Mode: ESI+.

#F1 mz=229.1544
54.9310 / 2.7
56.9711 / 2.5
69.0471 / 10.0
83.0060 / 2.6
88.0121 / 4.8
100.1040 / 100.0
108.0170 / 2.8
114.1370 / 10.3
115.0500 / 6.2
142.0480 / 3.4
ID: Tentative composition C11H21N2O3+. This scan alone may not settle the call. Much of the strong signal is not assigned to this ion. Retention time: 1643 s.

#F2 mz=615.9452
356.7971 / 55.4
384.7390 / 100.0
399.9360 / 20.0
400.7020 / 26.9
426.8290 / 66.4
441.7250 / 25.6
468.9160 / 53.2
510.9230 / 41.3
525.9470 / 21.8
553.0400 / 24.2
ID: Likely inorganic or metal-containing ion. Retention time: 1643 s.

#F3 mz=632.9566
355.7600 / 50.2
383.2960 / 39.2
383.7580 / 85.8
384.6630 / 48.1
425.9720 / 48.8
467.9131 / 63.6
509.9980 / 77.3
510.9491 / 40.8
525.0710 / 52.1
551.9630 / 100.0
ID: Likely inorganic or metal-containing ion. Retention time: 1643 s.

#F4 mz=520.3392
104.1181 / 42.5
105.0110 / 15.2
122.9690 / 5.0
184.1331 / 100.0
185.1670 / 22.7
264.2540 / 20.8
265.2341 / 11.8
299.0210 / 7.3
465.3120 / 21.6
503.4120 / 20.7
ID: The ion is C26H51NO7P+. This scan alone may not settle the call. Retention time: 1644 s.

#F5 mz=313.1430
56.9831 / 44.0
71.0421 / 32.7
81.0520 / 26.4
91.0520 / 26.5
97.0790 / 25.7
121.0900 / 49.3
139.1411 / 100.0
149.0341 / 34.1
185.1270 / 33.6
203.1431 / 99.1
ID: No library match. Formula: undetermined. Retention time: 1644 s.

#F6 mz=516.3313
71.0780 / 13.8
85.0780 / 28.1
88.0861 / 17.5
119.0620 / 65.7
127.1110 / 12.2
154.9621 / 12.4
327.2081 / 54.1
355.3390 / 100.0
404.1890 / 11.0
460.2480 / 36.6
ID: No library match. Formula: undetermined. Retention time: 1644 s.

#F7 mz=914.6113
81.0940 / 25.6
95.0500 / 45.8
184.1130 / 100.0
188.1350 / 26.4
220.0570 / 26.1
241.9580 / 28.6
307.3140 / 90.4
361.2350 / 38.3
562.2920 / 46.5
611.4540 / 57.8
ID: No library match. Formula: undetermined. Retention time: 1644 s.

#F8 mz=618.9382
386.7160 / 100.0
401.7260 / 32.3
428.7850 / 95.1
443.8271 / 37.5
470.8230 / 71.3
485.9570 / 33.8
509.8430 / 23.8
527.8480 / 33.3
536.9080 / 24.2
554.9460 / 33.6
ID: Likely inorganic or metal-containing ion. Retention time: 1645 s.

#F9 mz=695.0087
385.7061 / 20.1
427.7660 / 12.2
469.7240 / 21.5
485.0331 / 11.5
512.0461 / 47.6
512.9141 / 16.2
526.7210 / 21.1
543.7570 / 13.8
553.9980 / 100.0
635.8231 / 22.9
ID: Likely inorganic or metal-containing ion. Retention time: 1645 s.

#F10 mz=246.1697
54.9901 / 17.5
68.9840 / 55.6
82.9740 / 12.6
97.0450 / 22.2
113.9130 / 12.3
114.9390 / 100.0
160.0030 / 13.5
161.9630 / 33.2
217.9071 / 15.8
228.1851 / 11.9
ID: Tentative composition C12H24NO4+. Much of the strong signal is not assigned to this ion. Retention time: 1645 s.

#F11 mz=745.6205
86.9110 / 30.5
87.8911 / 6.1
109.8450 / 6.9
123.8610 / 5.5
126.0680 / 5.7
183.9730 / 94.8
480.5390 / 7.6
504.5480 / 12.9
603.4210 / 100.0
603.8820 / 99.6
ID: Tentative composition C42H86N2O6P+. This scan alone may not settle the call. Much of the strong signal is not assigned to this ion. Retention time: 1646 s.

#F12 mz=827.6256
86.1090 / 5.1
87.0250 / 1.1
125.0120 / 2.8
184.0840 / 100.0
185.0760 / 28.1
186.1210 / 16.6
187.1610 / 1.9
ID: Tentative composition C46H88N2O8P+. Another ion of the same compound would help confirm this. Retention time: 1646 s.
Assigned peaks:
184.0840 = C8H12N2O3+•

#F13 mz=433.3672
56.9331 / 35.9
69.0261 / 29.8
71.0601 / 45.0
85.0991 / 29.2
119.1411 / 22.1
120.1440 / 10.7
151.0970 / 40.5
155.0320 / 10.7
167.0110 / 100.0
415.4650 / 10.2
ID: The ion is C28H49O3+. This scan alone may not settle the call. Much of the strong signal is not assigned to this ion. Retention time: 1646 s.

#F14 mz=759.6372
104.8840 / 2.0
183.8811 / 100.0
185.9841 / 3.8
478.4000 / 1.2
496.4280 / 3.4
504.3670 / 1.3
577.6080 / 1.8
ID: Tentative composition C43H88N2O6P+. Much of the strong signal is not assigned to this ion. Retention time: 1647 s.

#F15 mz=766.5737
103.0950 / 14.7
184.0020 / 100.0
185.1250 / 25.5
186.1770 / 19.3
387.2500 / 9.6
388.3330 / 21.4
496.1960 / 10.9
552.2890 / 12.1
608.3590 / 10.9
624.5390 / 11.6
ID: Tentative composition C44H81NO7P+. Retention time: 1647 s.
Assigned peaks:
387.2500 = C17H40O7P+

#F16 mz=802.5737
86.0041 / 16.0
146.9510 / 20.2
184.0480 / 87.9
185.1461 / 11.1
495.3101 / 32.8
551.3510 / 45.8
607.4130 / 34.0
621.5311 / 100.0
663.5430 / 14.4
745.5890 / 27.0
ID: Tentative composition C47H81NO7P+. This scan alone may not settle the call. Retention time: 1647 s.

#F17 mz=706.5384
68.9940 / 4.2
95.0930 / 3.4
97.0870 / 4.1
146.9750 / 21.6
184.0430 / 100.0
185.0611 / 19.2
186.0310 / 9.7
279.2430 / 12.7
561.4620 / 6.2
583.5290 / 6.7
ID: Tentative composition C38H77NO8P+. Likely class: Glycerophospholipids. This scan alone may not settle the call. Retention time: 1647 s.
Assigned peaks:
186.0310 = C7H9NO3P+
561.4620 = C32H66O5P+
583.5290 = C36H71O5+

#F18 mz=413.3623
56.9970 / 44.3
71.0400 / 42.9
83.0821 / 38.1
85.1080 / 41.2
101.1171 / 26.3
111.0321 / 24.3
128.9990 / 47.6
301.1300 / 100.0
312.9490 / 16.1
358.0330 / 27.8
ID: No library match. Formula: undetermined. Retention time: 1648 s.

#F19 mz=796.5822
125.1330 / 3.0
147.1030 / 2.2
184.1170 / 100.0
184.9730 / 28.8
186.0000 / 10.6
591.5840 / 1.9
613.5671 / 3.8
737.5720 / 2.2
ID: Tentative composition C43H84NNaO8P+. Another ion of the same compound would help confirm this. Much of the strong signal is not assigned to this ion. Retention time: 1648 s.

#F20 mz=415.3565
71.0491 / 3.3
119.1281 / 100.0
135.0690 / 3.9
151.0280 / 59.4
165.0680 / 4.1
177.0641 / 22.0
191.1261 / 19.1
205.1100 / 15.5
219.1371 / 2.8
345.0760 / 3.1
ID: The ion is C28H47O2+. This scan alone may not settle the call. Much of the strong signal is not assigned to this ion. Retention time: 1648 s.

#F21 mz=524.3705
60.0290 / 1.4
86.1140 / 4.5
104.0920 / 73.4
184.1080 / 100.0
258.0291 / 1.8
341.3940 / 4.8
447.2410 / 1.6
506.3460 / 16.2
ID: Tentative composition C26H55NO7P+. This scan alone may not settle the call. Retention time: 1648 s.

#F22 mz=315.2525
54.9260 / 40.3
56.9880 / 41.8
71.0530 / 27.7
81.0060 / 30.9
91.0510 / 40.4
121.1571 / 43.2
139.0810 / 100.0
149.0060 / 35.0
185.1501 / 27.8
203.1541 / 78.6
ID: Tentative composition C18H35O4+. This scan alone may not settle the call. Much of the strong signal is not assigned to this ion. Retention time: 1648 s.

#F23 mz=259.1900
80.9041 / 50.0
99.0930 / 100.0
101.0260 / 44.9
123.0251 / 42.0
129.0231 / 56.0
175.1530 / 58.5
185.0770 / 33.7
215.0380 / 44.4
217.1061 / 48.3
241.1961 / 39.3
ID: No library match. Formula: undetermined. Retention time: 1648 s.

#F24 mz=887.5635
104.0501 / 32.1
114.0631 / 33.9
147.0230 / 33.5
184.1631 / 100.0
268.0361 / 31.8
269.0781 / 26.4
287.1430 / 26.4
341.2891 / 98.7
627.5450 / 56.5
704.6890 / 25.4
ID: Tentative composition C47H84O13P+. Another ion of the same compound would help confirm this. Much of the strong signal is not assigned to this ion. Retention time: 1649 s.

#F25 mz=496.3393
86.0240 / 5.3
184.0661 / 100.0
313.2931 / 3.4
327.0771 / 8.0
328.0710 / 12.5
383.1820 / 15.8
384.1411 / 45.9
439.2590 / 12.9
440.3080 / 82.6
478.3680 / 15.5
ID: The ion is C24H51NO7P+. This scan alone may not settle the call. Retention time: 1649 s.

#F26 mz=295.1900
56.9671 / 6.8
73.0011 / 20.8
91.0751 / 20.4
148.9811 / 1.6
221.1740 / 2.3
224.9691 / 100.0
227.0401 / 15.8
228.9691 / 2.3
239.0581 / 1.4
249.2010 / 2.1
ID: Likely siloxane background ion. This scan alone may not settle the call. Retention time: 1649 s.

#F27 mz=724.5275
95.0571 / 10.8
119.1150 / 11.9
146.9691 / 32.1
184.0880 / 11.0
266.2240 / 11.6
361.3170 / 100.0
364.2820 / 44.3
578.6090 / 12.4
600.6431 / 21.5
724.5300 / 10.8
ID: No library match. Formula: undetermined. Retention time: 1650 s.

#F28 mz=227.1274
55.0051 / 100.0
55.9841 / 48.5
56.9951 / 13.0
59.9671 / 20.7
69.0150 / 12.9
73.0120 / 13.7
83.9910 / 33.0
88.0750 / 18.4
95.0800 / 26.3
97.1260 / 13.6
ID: The ion is C12H19O4+. This scan alone may not settle the call. Much of the strong signal is not assigned to this ion. Retention time: 1650 s.

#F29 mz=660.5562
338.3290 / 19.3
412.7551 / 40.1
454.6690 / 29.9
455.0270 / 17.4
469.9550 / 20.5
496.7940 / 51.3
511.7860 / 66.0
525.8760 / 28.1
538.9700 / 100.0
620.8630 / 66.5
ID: Likely inorganic or metal-containing ion. Retention time: 1651 s.

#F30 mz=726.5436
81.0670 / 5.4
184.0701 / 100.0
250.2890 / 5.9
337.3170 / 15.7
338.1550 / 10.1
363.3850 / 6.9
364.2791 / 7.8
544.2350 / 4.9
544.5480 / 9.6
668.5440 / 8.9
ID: Tentative composition C41H77NO7P+. Retention time: 1651 s.

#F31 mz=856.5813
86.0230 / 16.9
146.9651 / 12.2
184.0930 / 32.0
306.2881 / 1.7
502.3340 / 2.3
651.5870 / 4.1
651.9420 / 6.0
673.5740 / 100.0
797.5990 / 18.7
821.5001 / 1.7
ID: Likely the lipid PC 40:6 (C48H84NO8P, [M+Na]+). Another ion of the same compound would help confirm this. Retention time: 1651 s.
Assigned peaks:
86.0230 = C3H4NO2+
184.0930 = C7H15NNaO3+

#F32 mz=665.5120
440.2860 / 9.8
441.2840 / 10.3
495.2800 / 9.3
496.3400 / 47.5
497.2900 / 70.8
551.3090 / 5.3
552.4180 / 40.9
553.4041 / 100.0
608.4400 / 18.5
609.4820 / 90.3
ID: The ion is C41H70NaO5+. Another ion of the same compound would help confirm this. Much of the strong signal is not assigned to this ion. Retention time: 1651 s.

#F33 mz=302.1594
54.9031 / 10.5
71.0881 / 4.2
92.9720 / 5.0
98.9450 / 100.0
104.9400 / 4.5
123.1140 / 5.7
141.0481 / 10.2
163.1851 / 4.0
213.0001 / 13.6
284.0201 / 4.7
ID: Tentative composition C14H24NO6+. This scan alone may not settle the call. Much of the strong signal is not assigned to this ion. Retention time: 1651 s.

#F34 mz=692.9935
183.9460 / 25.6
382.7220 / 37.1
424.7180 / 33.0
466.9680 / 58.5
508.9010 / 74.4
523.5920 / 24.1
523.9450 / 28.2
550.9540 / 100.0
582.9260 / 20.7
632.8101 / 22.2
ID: Likely inorganic or metal-containing ion. Retention time: 1651 s.

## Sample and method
Sample origin: Homo sapiens
Acquired on: Orbitrap Eclipse
Run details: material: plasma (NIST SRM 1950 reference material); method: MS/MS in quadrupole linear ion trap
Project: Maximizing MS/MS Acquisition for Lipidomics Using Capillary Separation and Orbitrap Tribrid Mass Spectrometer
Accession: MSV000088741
